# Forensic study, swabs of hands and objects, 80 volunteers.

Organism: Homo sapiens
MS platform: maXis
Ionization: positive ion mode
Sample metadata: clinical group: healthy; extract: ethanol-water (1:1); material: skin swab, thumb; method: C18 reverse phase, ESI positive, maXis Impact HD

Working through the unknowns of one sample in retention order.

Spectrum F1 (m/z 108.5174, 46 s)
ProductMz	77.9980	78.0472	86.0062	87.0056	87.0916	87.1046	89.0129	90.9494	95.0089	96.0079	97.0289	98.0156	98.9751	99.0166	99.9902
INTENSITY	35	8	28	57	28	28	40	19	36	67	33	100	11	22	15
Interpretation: No confident formula. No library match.

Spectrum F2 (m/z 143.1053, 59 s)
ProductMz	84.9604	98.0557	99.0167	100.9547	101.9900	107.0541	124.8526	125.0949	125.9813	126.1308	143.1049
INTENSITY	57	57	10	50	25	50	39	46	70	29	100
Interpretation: Composition C8H15O2+; not identified further. A better scan would help confirm this. Some main peaks are unassigned, so the spectrum may be mixed.

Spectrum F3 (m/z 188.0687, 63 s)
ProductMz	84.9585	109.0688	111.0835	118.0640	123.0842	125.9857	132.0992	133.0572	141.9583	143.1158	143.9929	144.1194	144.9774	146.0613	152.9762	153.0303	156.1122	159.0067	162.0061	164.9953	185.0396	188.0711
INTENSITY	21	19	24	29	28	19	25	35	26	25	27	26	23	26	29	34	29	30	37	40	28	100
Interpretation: Ion formula probably C11H10NO2+. A better scan would help confirm this. Some main peaks are unassigned, so the spectrum may be mixed.

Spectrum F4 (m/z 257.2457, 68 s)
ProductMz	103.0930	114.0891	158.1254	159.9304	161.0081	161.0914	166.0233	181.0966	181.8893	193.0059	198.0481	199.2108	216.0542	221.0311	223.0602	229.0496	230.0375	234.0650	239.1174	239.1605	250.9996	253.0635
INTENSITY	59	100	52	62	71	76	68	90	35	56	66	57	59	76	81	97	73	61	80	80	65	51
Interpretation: No confident formula. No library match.

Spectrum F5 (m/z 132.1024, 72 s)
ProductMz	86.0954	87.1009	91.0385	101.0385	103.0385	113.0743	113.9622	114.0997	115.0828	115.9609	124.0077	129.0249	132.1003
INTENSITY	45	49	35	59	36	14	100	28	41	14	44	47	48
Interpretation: Ion formula probably C6H14NO2+. A better scan would help confirm this. Some main peaks are unassigned, so the spectrum may be mixed.

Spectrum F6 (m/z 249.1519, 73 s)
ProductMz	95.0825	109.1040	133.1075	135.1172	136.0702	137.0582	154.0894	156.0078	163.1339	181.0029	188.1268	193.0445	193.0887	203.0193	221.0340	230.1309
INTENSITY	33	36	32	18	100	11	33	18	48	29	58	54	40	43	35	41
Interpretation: Precursor loses C4H8 to 193.0887. No confident formula. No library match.

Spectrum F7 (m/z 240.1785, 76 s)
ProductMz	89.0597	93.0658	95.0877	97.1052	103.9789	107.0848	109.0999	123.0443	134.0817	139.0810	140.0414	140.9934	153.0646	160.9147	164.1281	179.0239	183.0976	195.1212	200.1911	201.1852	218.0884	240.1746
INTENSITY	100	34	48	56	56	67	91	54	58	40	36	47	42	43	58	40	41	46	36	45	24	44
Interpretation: Precursor loses C2H7N to 195.1212. Low-mass fragments fit 164.1281 C7H18NO3+, 107.0848 C8H11+. No confident formula. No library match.

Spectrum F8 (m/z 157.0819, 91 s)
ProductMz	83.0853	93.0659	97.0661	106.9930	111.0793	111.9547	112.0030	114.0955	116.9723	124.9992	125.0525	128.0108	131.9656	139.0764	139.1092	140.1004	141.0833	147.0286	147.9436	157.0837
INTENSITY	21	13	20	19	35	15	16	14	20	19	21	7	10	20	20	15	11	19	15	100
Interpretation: Ion formula probably C6H14NaO3+. This spectrum alone may not be enough to confirm it. Some main peaks are unassigned, so the spectrum may be mixed.
